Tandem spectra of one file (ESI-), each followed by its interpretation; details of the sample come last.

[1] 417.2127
59.0138|1.000 [C2H3O2-]
384.7451|0.196
87.0095|0.149 [C3H3O3-]
273.2845|0.146
172.0256|0.137
Interpretation: Best ion formula, uncertain: C20H33O9-. Confidence 0.72. The spectrum may be mixed. Retention time: 0.9 min. Collision energy 30.

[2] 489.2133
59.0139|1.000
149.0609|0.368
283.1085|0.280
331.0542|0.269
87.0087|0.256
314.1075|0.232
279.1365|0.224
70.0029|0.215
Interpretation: Unknown. The spectrum may be mixed. Retention time: 0.9 min. Collision energy 30.

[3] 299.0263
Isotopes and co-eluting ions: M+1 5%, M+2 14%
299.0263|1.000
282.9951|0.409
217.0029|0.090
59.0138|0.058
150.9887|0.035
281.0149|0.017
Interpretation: Candidate ion formulas, none certain: C9H7N4O8- (score 0.60, explains 59%). The first would be C9H8N4O8 as [M-H]-. If C9H7N4O8-: main product ions: 150.9887 C3H3O7-, 59.0138 C2H3O2-. Retention time: 0.9 min. Collision energy 30.

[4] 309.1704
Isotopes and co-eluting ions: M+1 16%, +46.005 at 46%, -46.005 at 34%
99.0089|1.000 [C4H3O3-]
59.0139|0.638 [C2H3O2-]
209.1553|0.626 [C13H21O2- loss of C4H4O3]
309.1704|0.349 [C17H25O5- (precursor)]
265.1850|0.335
227.1693|0.309
Interpretation: Best ion formula, uncertain: C17H25O5-. Confidence 0.54. Retention time: 0.9 min. Collision energy 30.

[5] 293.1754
221.1544|1.000 [C14H21O2- loss of C3H4O2]
236.1054|0.827 [C13H16O4-•]
293.1785|0.788 [C17H25O4- (precursor)]
193.1598|0.756 [C13H21O- loss of C4H4O3]
59.0137|0.326 [C2H3O2-]
277.0399|0.270
107.8925|0.225
247.2405|0.196
54.0101|0.185
Interpretation: Likely formula C17H26O4 ([M-H]-, ion C17H25O4-). Confidence 0.89. The spectrum may be mixed. Retention time: 0.9 min. Collision energy 30.

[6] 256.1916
58.0299|1.000 [C2H4NO- loss of C12H22O2]
56.8928|0.844
85.0536|0.842
Interpretation: Best ion formula, uncertain: C14H26NO3-. Confidence 0.57. The spectrum may be mixed. Retention time: 0.9 min. Collision energy 30.

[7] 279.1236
59.0139|1.000 [C2H3O2-]
146.8385|0.790
Interpretation: Composition C15H19O5-; not identified further. A better scan would help confirm this. Confidence 0.90. The spectrum may be mixed. Retention time: 0.9 min. Collision energy 30.

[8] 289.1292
59.0138|1.000 [C2H3O2-]
97.0658|0.232 [C6H9O- loss of C7H12O6]
99.0454|0.217 [C5H7O2- loss of C8H14O5]
289.1324|0.188 [C13H21O7- (precursor)]
87.0079|0.162 [C3H3O3-]
73.9126|0.151
257.0775|0.139
Interpretation: Best ion formula, uncertain: C13H21O7-. Confidence 0.77. The spectrum may be mixed. Retention time: 0.9 min. Collision energy 30.

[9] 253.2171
253.2167|1.000 [C16H29O2- (precursor)]
209.1547|0.855 [C13H21O2- loss of C3H8]
207.2522|0.119
59.0139|0.110 [C2H3O2- loss of C14H26]
53.9123|0.109
Interpretation: Likely formula C16H30O2 ([M-H]-, ion C16H29O2-). Confidence 0.75. The spectrum may be mixed. Retention time: 0.9 min. Collision energy 30.

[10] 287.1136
59.0138|1.000 [C2H3O2-]
287.1151|0.132 [C13H19O7- (precursor)]
267.2313|0.087
69.0391|0.086
Interpretation: Best ion formula, uncertain: C13H19O7-. Confidence 0.86. The spectrum may be mixed. Retention time: 0.9 min. Collision energy 30.

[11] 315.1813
59.0138|1.000 [C2H3O2-]
87.0089|0.199 [C3H3O3-]
311.0310|0.159
200.7920|0.123
54.0337|0.116
93.9640|0.108
141.1241|0.108
Interpretation: Best ion formula, uncertain: C16H27O6-. Confidence 0.69. The spectrum may be mixed. Retention time: 0.9 min. Collision energy 30.

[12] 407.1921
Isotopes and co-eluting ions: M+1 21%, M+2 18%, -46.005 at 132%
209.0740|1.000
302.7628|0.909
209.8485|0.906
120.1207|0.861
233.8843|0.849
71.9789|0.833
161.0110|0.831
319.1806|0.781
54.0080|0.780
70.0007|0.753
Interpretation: Best ion formula, uncertain: C18H31O10-. A better scan would help confirm this. Much of the strong signal is not assigned to this ion. Retention time: 1.0 min. Collision energy 30.

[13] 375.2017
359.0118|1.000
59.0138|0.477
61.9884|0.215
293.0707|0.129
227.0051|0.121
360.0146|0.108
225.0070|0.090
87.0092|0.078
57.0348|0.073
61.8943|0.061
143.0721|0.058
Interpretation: Composition C18H31O8-; not identified further. A better scan would help confirm this. Much of the strong signal is not assigned to this ion. The spectrum may be mixed. Retention time: 1.0 min. Collision energy 30.

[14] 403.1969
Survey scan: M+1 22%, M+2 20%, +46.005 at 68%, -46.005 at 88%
59.0136|1.000 [C2H3O2-]
87.0088|0.222 [C3H3O3-]
61.9883|0.218
275.2522|0.198
Interpretation: Best ion formula, uncertain: C19H31O9-. Confidence 0.80. Retention time: 1.0 min. Collision energy 30.

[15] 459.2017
59.0138|1.000 [C2H3O2-]
145.0509|0.616 [C6H9O4-]
87.0087|0.573 [C3H3O3-]
102.0874|0.319
Interpretation: Best ion formula, uncertain: C25H31O8-. A better scan would help confirm this. Confidence 0.81. The spectrum may be mixed. Retention time: 1.0 min. Collision energy 30.

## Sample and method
Sample origin: Caenorhabditis elegans
Instrument: Thermo Orbitrap ID-X Tribrid
Time: day 1 adult
Medium: NGM plates with OP50, 51 mM NaCl
Material: whole worms (day 1 adults)
Genotype: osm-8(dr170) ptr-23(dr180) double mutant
Method: negative mode lipidomics, C18
Sample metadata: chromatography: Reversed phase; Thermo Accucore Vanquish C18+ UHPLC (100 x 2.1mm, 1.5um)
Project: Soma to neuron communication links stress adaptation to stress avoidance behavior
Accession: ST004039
